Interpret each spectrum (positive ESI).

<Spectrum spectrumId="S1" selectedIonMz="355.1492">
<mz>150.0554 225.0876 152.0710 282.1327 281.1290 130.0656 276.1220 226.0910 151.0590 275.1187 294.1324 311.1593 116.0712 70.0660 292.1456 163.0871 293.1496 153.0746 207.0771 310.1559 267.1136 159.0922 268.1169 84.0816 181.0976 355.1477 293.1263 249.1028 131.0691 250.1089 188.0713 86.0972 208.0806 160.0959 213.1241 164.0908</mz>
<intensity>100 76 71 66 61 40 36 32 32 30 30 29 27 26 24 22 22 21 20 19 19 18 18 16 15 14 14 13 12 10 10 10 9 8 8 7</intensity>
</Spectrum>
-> Ion C19H20N3O4+, likely [M+H]+ of C19H19N3O4; structure open. What was isolated is the M+1 isotope of that ion. tR 583 s.

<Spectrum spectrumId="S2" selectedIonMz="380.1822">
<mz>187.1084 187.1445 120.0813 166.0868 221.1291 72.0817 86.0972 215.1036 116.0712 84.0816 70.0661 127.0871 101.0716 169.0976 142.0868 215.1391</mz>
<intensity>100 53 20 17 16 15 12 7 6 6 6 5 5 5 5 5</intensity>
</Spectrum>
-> Likely Asp-Val-Phe, CC(C)C(NC(=O)C(N)CC(=O)O)C(=O)NC(Cc1ccccc1)C(=O)O or a close isomer (C18H25N3O6, [M+H]+). Class: Polypeptides. tR 583 s.
Ranked candidates for C18H25N3O6 [M+H]+: 0.72 Asp-Val-Phe, CC(C)C(NC(=O)C(N)CC(=O)O)C(=O)NC(Cc1ccccc1)C(=O)O; 0.28 something else
Assigned peaks: 70.0661: C4H8N+; 72.0817: C4H10N+; 84.0816: C5H10N+; 86.0972: C5H12N+; 101.0716: C4H9N2O+; 116.0712: C5H10NO2+; 120.0813: C8H10N+; 127.0871: C6H11N2O+; 142.0868: C7H12NO2+; 166.0868: C9H12NO2+; 169.0976: C8H13N2O2+; 187.1084: C8H15N2O3+; 187.1445: C9H19N2O2+; 215.1036: C9H15N2O4+; 215.1391: C10H19N2O3+; 221.1291: C12H17N2O2+

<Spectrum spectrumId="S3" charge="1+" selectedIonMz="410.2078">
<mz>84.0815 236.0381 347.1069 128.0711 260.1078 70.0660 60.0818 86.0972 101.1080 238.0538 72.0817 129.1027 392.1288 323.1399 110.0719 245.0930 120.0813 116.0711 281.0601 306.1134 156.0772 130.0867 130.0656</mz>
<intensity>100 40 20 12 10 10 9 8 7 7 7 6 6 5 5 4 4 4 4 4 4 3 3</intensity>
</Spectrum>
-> Low-mass fragments fit 101.1080 C5H13N2+, 86.0972 C5H12N+, 84.0815 C5H10N+, 72.0817 C4H10N+, 70.0660 C4H8N+, 60.0818 C3H10N+. Commonly read as 84.0815 (lysine or pipecolate immonium), though other structures fit. Tentative formulas, best first: C23H28N3O4+ (72% of fragment height). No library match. tR 584 s.

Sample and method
Organism: Mus musculus
MS platform: Q-Exactive
Study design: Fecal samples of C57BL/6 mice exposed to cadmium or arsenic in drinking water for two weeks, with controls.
Material: feces
Time: 2 weeks exposure
Medium: drinking water
Method: nanoLC Q-Exactive positive DDA
Strain: C57BL/6
Data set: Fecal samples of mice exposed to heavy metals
